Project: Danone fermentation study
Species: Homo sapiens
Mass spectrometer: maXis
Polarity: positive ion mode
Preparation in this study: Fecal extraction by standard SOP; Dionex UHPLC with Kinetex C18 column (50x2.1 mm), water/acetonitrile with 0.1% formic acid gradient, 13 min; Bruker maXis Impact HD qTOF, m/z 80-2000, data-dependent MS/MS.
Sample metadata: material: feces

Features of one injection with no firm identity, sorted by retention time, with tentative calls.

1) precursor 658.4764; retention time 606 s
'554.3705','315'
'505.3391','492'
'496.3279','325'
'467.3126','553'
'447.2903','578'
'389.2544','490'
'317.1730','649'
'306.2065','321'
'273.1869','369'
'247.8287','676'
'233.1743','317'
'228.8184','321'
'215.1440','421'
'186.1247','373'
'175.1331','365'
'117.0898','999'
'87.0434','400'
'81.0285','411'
Fragments with one fitting formula: 87.0434 C4H7O2+. No confident formula. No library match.

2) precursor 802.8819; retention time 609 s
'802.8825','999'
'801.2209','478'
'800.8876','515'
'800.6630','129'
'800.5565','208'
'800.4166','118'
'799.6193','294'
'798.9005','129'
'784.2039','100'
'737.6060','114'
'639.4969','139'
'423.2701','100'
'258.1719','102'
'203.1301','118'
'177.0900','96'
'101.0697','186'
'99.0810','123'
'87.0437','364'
Fragments with one fitting formula: 101.0697 C4H9N2O+, 87.0437 C4H7O2+. No confident formula. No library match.

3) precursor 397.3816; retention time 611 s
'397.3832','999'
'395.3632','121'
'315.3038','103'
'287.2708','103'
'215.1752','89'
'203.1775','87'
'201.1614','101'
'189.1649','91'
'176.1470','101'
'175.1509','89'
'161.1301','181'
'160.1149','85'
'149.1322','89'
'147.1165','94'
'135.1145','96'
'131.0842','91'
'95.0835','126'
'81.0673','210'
Fragments with one fitting formula: 149.1322 C11H17+, 147.1165 C11H15+, 131.0842 C10H11+. No confident formula. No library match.

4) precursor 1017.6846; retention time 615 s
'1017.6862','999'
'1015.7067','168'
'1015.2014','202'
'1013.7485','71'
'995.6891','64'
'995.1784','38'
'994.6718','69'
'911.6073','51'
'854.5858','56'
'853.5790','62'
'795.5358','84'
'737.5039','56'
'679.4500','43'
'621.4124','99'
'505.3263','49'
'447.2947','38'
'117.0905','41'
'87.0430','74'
Fragments with one fitting formula: 117.0905 C6H13O2+, 87.0430 C4H7O2+. No confident formula. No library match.

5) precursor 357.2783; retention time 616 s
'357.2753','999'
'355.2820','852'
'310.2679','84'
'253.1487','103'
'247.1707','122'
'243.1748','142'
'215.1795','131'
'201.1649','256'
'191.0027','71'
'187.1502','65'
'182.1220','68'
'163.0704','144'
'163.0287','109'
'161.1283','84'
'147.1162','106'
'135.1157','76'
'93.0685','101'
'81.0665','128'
The ion is C24H37O2+. This scan alone may not settle the call.

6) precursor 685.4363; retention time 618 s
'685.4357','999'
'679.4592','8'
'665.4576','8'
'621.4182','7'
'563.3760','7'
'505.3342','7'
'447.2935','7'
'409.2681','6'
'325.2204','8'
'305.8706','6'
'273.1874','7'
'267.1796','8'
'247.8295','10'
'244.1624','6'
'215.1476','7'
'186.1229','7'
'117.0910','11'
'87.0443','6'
Ion formula probably C42H63NaO4P+. This ion alone may not settle the call.

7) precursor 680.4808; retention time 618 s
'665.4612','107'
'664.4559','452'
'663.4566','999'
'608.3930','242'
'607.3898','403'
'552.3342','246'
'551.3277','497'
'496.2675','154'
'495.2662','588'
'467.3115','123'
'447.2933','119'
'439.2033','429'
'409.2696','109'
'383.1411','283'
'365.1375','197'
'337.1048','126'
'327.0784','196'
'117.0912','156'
Ion formula probably C42H67NO4P+.

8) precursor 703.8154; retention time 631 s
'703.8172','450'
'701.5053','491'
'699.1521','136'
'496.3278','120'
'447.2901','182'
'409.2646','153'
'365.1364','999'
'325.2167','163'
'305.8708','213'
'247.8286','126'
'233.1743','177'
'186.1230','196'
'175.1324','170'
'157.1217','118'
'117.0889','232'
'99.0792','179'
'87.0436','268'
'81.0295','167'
Fragments with one fitting formula: 157.1217 C9H17O2+, 87.0436 C4H7O2+. No confident formula. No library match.

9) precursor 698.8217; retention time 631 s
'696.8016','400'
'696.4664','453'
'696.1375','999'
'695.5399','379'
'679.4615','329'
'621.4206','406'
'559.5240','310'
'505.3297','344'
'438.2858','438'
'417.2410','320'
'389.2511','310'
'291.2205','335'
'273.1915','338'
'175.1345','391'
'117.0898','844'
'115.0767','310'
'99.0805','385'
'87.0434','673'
Fragments with one fitting formula: 99.0805 C6H11O+, 87.0434 C4H7O2+. No confident formula. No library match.

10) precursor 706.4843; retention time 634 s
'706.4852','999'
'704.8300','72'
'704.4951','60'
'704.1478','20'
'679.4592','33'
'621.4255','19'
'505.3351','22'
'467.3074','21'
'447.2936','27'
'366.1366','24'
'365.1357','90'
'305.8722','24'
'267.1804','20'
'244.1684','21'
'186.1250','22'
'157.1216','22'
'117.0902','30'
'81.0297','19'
Fragments with one fitting formula: 157.1216 C9H17O2+, 117.0902 C6H13O2+. No confident formula. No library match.

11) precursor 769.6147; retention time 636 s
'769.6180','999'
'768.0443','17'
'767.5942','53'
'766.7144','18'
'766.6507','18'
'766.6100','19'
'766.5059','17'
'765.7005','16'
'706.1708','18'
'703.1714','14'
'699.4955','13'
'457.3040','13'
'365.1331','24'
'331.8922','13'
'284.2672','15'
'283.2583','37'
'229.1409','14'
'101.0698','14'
Fragments with one fitting formula: 101.0698 C4H9N2O+. No confident formula. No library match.

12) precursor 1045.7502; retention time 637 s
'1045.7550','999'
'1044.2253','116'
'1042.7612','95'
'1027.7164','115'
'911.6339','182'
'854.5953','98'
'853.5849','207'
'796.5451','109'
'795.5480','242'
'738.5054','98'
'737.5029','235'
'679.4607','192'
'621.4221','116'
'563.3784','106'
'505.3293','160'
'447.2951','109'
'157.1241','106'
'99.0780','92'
No confident formula. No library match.

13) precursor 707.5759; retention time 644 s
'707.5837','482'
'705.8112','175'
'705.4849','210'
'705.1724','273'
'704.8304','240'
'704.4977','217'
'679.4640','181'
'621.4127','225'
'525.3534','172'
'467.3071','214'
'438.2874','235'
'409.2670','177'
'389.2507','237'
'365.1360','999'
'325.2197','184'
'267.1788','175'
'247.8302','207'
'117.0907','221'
Fragments with one fitting formula: 117.0907 C6H13O2+. No confident formula. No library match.

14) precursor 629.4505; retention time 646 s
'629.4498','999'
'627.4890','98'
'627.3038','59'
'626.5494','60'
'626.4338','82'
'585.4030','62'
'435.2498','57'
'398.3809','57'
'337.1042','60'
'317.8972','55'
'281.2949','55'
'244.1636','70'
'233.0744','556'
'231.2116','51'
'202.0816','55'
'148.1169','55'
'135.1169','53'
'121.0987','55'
Ion formula probably C37H61N2O6+. This scan alone may not settle the call.

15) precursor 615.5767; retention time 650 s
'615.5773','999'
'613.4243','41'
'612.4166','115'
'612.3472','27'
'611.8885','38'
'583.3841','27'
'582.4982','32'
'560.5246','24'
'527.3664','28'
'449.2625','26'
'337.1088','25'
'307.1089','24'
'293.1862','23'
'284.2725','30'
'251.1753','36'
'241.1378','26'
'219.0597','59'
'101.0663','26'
Ion formula probably C38H76N2NaO2+. This ion alone may not settle the call.

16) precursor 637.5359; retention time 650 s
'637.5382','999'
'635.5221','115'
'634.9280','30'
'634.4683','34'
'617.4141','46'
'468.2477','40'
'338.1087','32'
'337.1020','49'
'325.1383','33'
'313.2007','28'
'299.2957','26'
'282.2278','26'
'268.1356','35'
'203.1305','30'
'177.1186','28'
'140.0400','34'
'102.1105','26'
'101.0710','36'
Likely inorganic or metal-containing ion. This scan alone may not settle the call. (p = 0.76)

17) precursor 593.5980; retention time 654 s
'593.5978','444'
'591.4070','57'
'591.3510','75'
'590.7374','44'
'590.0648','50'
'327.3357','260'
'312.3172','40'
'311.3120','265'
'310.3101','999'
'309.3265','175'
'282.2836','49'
Ion formula probably C38H77N2O2+. This scan alone may not settle the call.

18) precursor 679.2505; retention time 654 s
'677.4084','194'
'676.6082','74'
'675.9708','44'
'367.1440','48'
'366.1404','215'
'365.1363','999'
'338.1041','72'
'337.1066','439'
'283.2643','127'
Formula candidates: C38H40NaO10+ 0.10. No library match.

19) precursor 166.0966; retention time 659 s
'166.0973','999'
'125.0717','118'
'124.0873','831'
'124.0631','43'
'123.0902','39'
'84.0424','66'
Ion C8H12N3O+, likely [M+H]+ of C8H11N3O; structure open.

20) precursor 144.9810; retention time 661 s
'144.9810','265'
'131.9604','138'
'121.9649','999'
Likely inorganic or metal-containing ion. (p = 0.80)

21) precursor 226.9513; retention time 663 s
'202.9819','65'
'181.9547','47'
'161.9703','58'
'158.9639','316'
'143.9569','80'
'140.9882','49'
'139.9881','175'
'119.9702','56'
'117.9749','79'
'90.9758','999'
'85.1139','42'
Reads as salt cluster ion (C3HO4F3Na3+). (p = 0.97)

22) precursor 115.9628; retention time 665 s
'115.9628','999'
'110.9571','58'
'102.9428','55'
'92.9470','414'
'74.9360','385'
Likely inorganic or metal-containing ion. This scan alone may not settle the call. (p = 0.78)

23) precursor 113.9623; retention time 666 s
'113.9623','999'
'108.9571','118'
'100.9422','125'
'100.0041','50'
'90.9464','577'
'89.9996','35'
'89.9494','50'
Likely inorganic or metal-containing ion. (p = 0.80)

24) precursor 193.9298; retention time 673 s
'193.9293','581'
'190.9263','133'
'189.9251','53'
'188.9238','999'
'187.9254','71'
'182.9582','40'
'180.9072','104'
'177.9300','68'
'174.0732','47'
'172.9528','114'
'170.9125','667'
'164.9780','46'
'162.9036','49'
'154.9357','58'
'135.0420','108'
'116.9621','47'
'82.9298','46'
Likely inorganic or metal-containing ion. (p = 0.80)

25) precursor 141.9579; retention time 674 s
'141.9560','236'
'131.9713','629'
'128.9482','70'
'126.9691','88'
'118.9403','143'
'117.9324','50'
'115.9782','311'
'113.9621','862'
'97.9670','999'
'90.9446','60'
Likely inorganic or metal-containing ion. (p = 0.80)
